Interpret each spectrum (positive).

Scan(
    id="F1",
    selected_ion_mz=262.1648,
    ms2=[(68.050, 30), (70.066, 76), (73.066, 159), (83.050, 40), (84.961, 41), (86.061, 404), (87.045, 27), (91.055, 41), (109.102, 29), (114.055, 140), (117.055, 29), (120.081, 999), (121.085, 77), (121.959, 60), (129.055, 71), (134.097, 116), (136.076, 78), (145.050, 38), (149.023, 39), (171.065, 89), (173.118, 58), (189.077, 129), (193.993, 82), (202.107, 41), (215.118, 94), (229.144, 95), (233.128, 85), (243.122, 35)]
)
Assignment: Best ion formula, uncertain: C12H24NO5+. This spectrum alone may not be enough to confirm it. Estimated probability 0.62. Retention 4.9 min.
Fragment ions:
73.066 = C4H9O+
91.055 = C7H7+
129.055 = C6H9O3+
173.118 = C9H17O3+ (C3H7NO2 lost)
189.077 = C8H13O5+ (C4H11N lost)
202.107 = C9H16NO4+ (C3H8O lost)

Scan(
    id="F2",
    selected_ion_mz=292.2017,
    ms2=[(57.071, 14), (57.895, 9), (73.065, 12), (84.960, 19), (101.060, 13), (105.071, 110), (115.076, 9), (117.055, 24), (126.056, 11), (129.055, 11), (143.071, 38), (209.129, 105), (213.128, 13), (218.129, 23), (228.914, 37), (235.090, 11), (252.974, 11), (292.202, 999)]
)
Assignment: By mass alone: 126.056 C6H8NO2+, 115.076 C6H11O2+, 105.071 C8H9+, 101.060 C5H9O2+, 73.065 C4H9O+. Retention 4.9 min.

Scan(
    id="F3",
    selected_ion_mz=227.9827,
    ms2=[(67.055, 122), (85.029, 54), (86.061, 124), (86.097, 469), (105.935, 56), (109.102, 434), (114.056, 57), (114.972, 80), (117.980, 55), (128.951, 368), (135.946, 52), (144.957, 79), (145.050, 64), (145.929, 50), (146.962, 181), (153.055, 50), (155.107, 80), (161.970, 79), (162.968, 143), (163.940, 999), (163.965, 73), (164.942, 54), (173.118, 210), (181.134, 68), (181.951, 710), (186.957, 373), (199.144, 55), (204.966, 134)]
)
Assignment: Likely inorganic or metal-containing ion. Estimated probability 0.80. Retention 4.9 min.

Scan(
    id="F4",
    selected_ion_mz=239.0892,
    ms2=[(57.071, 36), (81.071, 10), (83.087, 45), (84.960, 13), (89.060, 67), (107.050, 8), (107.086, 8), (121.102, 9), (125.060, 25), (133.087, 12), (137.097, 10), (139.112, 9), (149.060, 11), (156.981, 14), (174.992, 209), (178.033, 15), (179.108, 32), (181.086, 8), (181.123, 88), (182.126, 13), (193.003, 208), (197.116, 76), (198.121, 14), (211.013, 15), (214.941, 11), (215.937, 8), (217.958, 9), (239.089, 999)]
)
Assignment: The ion is C10H16NaO5+. This ion alone may not settle the call. Retention 5.0 min.

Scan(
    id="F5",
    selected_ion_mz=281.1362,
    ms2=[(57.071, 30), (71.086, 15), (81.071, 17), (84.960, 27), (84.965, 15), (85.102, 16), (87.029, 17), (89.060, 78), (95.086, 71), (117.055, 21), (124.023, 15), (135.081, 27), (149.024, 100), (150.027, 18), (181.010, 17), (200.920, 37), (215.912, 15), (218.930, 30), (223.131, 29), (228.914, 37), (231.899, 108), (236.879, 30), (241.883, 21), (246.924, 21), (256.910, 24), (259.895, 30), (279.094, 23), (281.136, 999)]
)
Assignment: By mass alone: 117.055 C5H9O3+, 95.086 C7H11+, 89.060 C4H9O2+, 85.102 C6H13+, 81.071 C6H9+, 71.086 C5H11+. Possible markers: 89.060 (polyethylene glycol unit). Retention 5.5 min.

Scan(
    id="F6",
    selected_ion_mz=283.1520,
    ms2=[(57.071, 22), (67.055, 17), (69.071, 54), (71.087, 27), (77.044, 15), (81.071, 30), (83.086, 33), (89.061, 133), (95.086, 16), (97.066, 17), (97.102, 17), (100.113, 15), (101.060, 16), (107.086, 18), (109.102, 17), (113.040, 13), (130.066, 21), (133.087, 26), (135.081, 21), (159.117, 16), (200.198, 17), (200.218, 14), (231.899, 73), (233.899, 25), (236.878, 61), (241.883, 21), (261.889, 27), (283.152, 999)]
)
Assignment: Best ion formula, uncertain: C13H24NaO5+. This spectrum alone may not be enough to confirm it. Estimated probability 0.53. Retention 5.9 min.
Fragment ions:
57.071 = C4H9+
67.055 = C5H7+
69.071 = C5H9+
71.087 = C5H11+
81.071 = C6H9+
83.086 = C6H11+
89.061 = C4H9O2+
95.086 = C7H11+
97.066 = C6H9O+
97.102 = C7H13+
101.060 = C5H9O2+
107.086 = C8H11+
109.102 = C8H13+
133.087 = C6H13O3+
135.081 = C9H11O+
159.117 = C12H15+
283.152 = precursor

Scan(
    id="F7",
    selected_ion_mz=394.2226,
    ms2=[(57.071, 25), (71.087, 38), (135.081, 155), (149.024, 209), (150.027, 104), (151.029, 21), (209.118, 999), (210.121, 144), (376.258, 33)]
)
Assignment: Likely Bisphenol A bis(2,3-dihydroxypropyl) ether, CC(C)(c1ccc(OCC(O)CO)cc1)c1ccc(OCC(O)CO)cc1 (C21H28O6, [M+NH4]+). Likely class: Benzene and substituted derivatives. Estimated probability 0.87. Retention 6.0 min.
Fragment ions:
135.081 = C9H11O+
149.024 = C8H5O3+
209.118 = C12H17O3+
Ranked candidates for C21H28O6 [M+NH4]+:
Bisphenol A bis(2,3-dihydroxypropyl) ether, CC(C)(c1ccc(OCC(O)CO)cc1)c1ccc(OCC(O)CO)cc1 87%
something else 13%

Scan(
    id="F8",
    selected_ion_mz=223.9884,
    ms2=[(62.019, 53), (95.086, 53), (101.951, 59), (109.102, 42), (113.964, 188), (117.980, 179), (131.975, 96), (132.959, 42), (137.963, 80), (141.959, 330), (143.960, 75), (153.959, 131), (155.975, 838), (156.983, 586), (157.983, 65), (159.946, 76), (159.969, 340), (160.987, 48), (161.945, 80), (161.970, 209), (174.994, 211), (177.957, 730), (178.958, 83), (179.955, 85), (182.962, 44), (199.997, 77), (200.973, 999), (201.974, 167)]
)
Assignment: Likely inorganic or metal-containing ion. Estimated probability 0.80. Retention 6.3 min.

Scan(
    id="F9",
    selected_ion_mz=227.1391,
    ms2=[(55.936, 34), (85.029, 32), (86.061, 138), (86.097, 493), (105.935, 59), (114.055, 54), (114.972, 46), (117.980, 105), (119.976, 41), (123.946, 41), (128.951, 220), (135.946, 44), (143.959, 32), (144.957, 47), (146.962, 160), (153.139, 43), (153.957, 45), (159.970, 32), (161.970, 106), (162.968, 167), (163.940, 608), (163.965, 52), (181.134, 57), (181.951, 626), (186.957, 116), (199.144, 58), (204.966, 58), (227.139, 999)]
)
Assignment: The ion is C11H19N2O3+. A better scan would help confirm this. Some main peaks are unassigned, so the spectrum may be mixed. Retention 6.3 min.

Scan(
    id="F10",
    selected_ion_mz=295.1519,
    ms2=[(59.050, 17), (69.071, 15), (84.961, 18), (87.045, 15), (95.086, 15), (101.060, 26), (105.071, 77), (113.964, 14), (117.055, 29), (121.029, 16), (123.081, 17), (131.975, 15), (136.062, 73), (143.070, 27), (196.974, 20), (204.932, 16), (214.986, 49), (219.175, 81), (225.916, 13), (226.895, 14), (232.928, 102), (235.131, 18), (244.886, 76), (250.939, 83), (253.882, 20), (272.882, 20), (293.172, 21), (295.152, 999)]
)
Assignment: Best ion formula, uncertain: C14H24NaO5+. This spectrum alone may not be enough to confirm it. Retention 6.5 min.

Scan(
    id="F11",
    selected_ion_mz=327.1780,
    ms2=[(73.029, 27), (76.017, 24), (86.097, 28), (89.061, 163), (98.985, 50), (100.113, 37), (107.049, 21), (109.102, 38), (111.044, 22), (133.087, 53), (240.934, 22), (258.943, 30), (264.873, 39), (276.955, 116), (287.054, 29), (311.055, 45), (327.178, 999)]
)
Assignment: By mass alone: 133.087 C6H13O3+, 109.102 C8H13+, 100.113 C6H14N+, 89.061 C4H9O2+, 86.097 C5H12N+, 73.029 C3H5O2+. Possible markers: 133.087 (polyethylene glycol unit), 89.061 (polyethylene glycol unit), 86.097 (leucine or isoleucine immonium). Retention 6.9 min.

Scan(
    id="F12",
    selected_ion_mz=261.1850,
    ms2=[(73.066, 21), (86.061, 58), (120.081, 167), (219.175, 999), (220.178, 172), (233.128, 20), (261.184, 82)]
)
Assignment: Ranked ion formulas (unconfirmed): C17H25O2+ (32% of fragment height). Neutral losses: C2H2O to 219.175. Retention 7.1 min.

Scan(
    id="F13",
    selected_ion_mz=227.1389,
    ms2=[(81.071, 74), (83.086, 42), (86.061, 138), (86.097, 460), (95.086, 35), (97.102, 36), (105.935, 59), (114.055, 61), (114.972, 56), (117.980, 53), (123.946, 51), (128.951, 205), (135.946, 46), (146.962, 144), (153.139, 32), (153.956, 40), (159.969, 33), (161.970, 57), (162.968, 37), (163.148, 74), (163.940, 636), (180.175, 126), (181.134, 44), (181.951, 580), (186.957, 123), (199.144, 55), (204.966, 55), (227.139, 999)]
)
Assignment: Ion C11H19N2O3+, likely [M+H]+ of C11H18N2O3; structure open. Some main peaks are unassigned, so the spectrum may be mixed. Retention 7.2 min.

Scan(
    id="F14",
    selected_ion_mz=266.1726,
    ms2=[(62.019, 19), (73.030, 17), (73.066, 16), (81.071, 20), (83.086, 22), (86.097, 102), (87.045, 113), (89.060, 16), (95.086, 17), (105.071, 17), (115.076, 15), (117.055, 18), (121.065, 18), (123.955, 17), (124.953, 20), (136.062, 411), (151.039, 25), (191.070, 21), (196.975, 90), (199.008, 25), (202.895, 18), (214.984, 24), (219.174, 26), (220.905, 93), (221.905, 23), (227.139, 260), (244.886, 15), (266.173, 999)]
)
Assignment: The ion is C13H25NNaO3+. This ion alone may not settle the call. Retention 7.2 min.

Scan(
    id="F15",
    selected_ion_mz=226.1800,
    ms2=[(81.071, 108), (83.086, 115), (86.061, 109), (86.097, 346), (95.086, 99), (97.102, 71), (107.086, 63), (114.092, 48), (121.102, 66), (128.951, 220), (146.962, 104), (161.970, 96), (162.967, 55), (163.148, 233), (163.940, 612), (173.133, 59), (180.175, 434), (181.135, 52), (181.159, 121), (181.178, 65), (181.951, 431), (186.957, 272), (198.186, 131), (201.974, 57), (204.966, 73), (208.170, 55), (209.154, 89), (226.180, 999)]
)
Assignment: The ion is C13H24NO2+. This ion alone may not settle the call. Estimated probability 0.97. Retention 7.2 min.
Fragment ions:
81.071 = C6H9+
83.086 = C6H11+
86.061 = C4H8NO+
86.097 = C5H12N+
95.086 = C7H11+
97.102 = C7H13+
107.086 = C8H11+
114.092 = C6H12NO+
121.102 = C9H13+
163.148 = C12H19+ (CH5NO2 lost)
173.133 = C13H17+ (2 H2O + NH3 lost)
180.175 = C12H22N+ (CH2O2 lost)
181.159 = C12H21O+ (CH3NO lost)
198.186 = C12H24NO+ (CO lost)
208.170 = C13H22NO+ (H2O lost)
209.154 = C13H21O2+ (NH3 lost)
226.180 = precursor

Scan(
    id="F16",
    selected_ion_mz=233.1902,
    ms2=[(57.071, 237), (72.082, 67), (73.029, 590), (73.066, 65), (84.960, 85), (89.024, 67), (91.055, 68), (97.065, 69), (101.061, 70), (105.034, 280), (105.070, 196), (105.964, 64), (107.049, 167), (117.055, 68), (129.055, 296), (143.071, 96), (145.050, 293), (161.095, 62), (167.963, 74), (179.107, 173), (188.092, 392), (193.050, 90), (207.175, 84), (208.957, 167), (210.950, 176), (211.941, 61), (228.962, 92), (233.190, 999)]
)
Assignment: Best ion formula, uncertain: C16H25O+. This spectrum alone may not be enough to confirm it. Some main peaks are unassigned, so the spectrum may be mixed. Retention 7.4 min.

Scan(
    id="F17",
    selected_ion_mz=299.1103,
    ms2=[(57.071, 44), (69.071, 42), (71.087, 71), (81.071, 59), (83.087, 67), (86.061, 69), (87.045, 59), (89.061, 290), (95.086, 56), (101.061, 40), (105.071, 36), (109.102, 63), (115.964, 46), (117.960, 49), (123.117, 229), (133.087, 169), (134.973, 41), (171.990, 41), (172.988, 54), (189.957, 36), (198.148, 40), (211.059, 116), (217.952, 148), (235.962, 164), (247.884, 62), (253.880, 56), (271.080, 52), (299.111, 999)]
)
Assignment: Ion C12H20NaO7+, likely [M+Na]+ of C12H20O7; structure open. This ion alone may not settle the call. Estimated probability 0.81. Retention 7.7 min.
Fragment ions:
69.071 = C5H9+
71.087 = C5H11+
81.071 = C6H9+
83.087 = C6H11+
87.045 = C4H7O2+
89.061 = C4H9O2+
95.086 = C7H11+
101.061 = C5H9O2+
105.071 = C8H9+
109.102 = C8H13+
123.117 = C9H15+
133.087 = C6H13O3+
211.059 = C8H12NaO5+ (C4H8O2 lost)
271.080 = C10H16NaO7+ (C2H4 lost)
299.111 = precursor

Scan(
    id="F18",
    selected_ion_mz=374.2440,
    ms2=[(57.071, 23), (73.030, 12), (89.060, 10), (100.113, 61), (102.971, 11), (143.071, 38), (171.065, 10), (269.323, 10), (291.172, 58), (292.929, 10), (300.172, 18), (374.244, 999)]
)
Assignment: Ranked ion formulas (unconfirmed): C21H32N3O3+ (71% of fragment height). If right, neutral C21H31N3O3, [M+H]+. Assuming C21H32N3O3+: fragment formulas: 300.172 C17H22N3O2+, 291.172 C16H23N2O3+, 143.071 C7H11O3+, 100.113 C6H14N+, 73.030 C3H5O2+, 57.071 C4H9+. Retention 8.0 min.

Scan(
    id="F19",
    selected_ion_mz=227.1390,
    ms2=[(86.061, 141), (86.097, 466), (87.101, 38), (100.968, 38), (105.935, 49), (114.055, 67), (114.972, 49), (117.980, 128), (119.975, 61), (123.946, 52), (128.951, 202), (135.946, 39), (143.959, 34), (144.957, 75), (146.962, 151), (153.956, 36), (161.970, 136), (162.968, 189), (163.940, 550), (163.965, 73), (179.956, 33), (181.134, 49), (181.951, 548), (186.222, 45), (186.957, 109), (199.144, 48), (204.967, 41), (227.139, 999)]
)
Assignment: Ion C11H19N2O3+, likely [M+H]+ of C11H18N2O3; structure open. Some main peaks are unassigned, so the spectrum may be mixed. Retention 8.0 min.

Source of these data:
Mass spectrometer: Q Exactive
Sample: run type: blank
Title: Fusarium
